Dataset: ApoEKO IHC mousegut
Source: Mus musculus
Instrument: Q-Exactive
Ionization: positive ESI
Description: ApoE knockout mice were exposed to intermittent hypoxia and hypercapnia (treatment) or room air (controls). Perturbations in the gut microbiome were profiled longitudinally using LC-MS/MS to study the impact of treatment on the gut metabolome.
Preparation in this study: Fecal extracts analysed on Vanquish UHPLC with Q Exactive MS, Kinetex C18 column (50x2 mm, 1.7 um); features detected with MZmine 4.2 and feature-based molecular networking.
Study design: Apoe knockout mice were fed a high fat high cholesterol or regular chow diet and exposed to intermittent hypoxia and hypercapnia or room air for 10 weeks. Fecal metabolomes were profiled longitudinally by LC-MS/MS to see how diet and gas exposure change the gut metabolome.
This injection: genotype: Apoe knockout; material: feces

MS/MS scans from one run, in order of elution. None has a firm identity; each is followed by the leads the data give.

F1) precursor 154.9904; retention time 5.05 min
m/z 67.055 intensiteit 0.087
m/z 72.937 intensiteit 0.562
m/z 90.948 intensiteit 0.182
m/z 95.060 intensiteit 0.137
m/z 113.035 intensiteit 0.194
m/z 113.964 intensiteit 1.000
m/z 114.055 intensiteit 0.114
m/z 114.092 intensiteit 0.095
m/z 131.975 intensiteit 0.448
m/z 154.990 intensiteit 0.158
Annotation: Likely iron adduct ion: FeC4H7N2O+. (p = 0.87)

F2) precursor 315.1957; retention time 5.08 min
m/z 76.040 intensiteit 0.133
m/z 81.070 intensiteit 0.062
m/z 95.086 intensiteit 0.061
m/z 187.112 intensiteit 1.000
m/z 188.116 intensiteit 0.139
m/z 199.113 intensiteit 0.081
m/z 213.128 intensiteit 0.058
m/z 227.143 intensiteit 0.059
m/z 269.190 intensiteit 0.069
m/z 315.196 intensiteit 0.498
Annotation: [M+H]+ of C20H26O3; best candidate, uncertain: CC(C)c1ccc2c(c1)C(=O)CC1C(C)(C(=O)O)CCCC21C. Class: Prenol lipids. (p = 0.65).
Peaks: 315.196 precursor; 269.190 C19H25O+ (CH2O2 lost); 227.143 C16H19O+ (C4H8O2 lost); 213.128 C15H17O+; 199.113 C14H15O+; 187.112 C13H15O+; 95.086 C7H11+; 81.070 C6H9+
Structure candidates for C20H26O3 [M+H]+, most likely first: CC(C)c1ccc2c(c1)C(=O)CC1C(C)(C(=O)O)CCCC21C (0.65); CC(C)c1ccc2c(c1)C(=O)CC1C(C)(C)CCCC21C(=O)O (0.06); CC(C)c1ccc2c(c1)C(=O)CC1C(C)(OC=O)CCCC21C (0.05); CC(C)c1ccc2c(c1)CC(=O)C1C(C)(C(=O)O)CCCC21C (0.04); CC(C)c1ccc2c(c1)C(=O)CC1(C)C(C(=O)O)CCCC21C (0.04); none of these (0.16)

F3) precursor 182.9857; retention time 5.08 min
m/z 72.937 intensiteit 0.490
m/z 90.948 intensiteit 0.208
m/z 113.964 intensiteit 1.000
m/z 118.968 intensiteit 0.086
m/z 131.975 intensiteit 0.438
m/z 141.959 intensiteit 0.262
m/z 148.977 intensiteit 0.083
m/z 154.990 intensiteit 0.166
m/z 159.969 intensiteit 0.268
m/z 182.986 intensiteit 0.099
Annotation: Likely inorganic or metal-containing ion. (p = 0.80)

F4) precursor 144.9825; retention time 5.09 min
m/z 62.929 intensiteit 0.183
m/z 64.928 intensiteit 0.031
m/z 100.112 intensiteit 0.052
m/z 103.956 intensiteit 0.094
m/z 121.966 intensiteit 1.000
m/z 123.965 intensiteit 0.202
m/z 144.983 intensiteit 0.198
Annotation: Likely inorganic or metal-containing ion. (p = 0.80)

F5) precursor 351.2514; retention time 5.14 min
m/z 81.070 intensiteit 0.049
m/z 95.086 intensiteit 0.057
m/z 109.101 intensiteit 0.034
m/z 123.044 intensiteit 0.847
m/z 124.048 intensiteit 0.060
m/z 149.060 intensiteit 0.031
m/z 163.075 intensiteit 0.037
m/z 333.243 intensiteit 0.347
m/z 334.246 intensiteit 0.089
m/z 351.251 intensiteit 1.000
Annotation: Likely formula C19H36O4 ([M+Na]+, ion C19H36NaO4+). This ion alone may not settle the call. (p = 0.88).
Peaks: 351.251 precursor; 123.044 C7H7O2+; 109.101 C8H13+; 95.086 C7H11+; 81.070 C6H9+

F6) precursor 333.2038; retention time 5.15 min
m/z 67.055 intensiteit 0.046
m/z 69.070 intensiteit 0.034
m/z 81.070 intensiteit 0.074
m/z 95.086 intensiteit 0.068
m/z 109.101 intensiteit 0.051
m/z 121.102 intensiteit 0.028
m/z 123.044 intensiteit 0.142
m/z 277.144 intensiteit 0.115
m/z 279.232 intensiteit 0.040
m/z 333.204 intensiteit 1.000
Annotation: Ion formula probably C18H30NaO4+. (p = 0.70).
Peaks: 333.204 precursor; 123.044 C7H7O2+; 109.101 C8H13+; 95.086 C7H11+; 81.070 C6H9+; 69.070 C5H9+; 67.055 C5H7+

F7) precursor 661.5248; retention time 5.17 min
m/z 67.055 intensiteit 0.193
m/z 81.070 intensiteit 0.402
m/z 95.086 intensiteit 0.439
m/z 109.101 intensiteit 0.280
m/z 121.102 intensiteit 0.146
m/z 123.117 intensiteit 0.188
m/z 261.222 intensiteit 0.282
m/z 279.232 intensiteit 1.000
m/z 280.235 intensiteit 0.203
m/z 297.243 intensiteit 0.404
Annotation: Ranked ion formulas (unconfirmed): C37H73O9+ (score 0.87, explains 95%). Top candidate: [M+H]+ of C37H72O9. Under C37H73O9+: assigned ions: 297.243 C18H33O3+, 279.232 C18H31O2+, 261.222 C18H29O+, 123.117 C9H15+, 109.101 C8H13+, 95.086 C7H11+, 81.070 C6H9+, 67.055 C5H7+.

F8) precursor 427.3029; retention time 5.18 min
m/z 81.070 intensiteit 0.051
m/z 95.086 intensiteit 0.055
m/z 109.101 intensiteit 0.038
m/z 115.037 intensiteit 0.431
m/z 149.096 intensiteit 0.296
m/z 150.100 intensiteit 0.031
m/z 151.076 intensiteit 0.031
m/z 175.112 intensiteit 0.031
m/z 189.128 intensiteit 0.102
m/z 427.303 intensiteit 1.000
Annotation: Ion formula probably C22H44NaO6+. (p = 0.50).
Peaks: 427.303 precursor; 189.128 C13H17O+; 175.112 C12H15O+; 151.076 C9H11O2+; 149.096 C10H13O+; 115.037 C3H8NaO3+; 109.101 C8H13+; 95.086 C7H11+; 81.070 C6H9+
